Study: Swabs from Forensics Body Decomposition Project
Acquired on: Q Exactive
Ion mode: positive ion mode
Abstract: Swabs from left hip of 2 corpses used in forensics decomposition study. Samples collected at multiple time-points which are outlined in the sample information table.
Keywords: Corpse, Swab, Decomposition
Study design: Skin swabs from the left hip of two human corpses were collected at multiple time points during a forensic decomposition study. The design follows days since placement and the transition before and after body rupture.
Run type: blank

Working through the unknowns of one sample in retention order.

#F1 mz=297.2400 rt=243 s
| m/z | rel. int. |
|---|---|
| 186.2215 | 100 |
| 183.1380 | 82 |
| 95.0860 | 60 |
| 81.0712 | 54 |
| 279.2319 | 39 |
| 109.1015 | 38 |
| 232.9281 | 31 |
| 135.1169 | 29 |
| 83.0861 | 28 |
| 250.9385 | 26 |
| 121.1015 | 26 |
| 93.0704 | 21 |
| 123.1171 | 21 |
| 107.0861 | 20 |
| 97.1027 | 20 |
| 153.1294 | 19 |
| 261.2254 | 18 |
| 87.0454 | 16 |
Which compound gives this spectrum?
The ion is C18H33O3+.
Peak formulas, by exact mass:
  279.2319 C18H31O2+
  183.1380 C11H19O2+
  135.1169 C10H15+
  123.1171 C9H15+
  121.1015 C9H13+
  109.1015 C8H13+
  107.0861 C8H11+
  97.1027 C7H13+
  95.0860 C7H11+
  93.0704 C7H9+
  87.0454 C4H7O2+
  83.0861 C6H11+
  81.0712 C6H9+

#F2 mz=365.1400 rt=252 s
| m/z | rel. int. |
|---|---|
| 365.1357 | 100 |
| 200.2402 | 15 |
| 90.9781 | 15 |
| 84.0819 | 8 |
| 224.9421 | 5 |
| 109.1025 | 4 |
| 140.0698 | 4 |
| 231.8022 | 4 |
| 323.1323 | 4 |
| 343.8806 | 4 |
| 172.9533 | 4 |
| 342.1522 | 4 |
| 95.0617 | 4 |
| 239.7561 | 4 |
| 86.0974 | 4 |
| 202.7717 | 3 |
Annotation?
Mass differences fit C2H2O to 323.1323. Low-mass fragments fit 109.1025 C8H13+, 95.0617 C5H7N2+, 86.0974 C5H12N+, 84.0819 C5H10N+.

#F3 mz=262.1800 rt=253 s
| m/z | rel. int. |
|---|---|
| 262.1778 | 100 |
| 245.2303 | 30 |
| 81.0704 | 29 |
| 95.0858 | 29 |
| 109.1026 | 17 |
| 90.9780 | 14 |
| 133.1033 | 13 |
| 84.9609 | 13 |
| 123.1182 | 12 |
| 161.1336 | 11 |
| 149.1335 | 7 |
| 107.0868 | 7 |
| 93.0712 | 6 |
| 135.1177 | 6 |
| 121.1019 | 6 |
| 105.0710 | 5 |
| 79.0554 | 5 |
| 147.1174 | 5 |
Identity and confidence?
Low-mass fragments fit 161.1336 C12H17+, 149.1335 C11H17+, 147.1174 C11H15+, 135.1177 C10H15+, 123.1182 C9H15+, 121.1019 C9H13+, 109.1026 C8H13+, 107.0868 C8H11+, 105.0710 C8H9+, 95.0858 C7H11+, 93.0712 C7H9+, 81.0704 C6H9+, 79.0554 C6H7+.

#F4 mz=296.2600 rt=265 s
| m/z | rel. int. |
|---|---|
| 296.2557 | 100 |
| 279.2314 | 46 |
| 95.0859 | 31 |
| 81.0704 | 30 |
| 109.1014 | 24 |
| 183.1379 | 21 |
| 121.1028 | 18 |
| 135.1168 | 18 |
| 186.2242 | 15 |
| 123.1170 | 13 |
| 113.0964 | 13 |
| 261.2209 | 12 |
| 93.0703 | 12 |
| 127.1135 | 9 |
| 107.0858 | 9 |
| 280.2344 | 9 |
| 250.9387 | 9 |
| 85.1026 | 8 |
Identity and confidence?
Candidate ion formulas, none certain: C18H34NO2+, score 0.68. If C18H34NO2+: fragment formulas: 279.2314 C18H31O2+, 261.2209 C18H29O+, 183.1379 C11H19O2+, 135.1168 C10H15+, 123.1170 C9H15+, 121.1028 C9H13+, 113.0964 C7H13O+, 109.1014 C8H13+, 107.0858 C8H11+, 95.0859 C7H11+, 93.0703 C7H9+, 85.1026 C6H13+, 81.0704 C6H9+.

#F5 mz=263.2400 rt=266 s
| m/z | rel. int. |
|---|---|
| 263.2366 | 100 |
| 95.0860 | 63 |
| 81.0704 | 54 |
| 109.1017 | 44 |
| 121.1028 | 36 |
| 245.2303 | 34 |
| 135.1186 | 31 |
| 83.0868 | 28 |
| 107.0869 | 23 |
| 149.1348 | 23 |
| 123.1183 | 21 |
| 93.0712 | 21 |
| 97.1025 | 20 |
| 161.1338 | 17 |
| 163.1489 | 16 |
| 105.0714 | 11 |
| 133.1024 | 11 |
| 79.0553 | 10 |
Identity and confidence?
Mass differences fit H2O to 245.2303. Low-mass fragments fit 161.1338 C12H17+, 133.1024 C10H13+, 123.1183 C9H15+, 121.1028 C9H13+, 107.0869 C8H11+, 105.0714 C8H9+, 97.1025 C7H13+, 93.0712 C7H9+, 83.0868 C6H11+, 79.0553 C6H7+.

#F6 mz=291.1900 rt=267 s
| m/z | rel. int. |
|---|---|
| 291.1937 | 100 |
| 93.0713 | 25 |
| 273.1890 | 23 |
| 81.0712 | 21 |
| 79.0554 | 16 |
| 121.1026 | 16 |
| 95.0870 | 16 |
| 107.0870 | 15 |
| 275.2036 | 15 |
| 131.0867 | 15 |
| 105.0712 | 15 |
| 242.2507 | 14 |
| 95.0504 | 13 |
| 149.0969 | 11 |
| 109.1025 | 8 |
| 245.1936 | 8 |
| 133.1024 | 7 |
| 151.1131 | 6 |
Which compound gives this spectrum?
Low-mass fragments fit 133.1024 C10H13+, 131.0867 C10H11+, 121.1026 C9H13+, 109.1025 C8H13+, 107.0870 C8H11+, 105.0712 C8H9+, 95.0870 C7H11+, 93.0713 C7H9+, 81.0712 C6H9+, 79.0554 C6H7+.

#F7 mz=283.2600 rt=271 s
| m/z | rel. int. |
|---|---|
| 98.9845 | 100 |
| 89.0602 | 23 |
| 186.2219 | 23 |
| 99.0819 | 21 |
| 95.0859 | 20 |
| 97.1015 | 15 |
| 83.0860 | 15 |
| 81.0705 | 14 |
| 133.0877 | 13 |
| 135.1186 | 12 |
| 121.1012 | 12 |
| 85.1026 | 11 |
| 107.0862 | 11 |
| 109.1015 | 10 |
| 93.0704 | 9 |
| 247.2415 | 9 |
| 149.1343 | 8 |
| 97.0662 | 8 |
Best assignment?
Low-mass fragments fit 83.0860 C6H11+, 81.0705 C6H9+.

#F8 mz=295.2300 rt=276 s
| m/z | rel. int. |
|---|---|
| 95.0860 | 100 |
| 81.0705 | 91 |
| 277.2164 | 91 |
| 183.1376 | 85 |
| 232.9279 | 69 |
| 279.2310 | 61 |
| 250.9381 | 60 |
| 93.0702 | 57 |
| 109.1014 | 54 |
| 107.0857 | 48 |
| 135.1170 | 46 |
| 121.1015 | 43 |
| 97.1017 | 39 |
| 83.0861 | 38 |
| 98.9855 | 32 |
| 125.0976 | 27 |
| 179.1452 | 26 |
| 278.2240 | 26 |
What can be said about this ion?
Low-mass fragments fit 125.0976 C8H13O+, 95.0860 C7H11+, 93.0702 C7H9+, 83.0861 C6H11+, 81.0705 C6H9+.
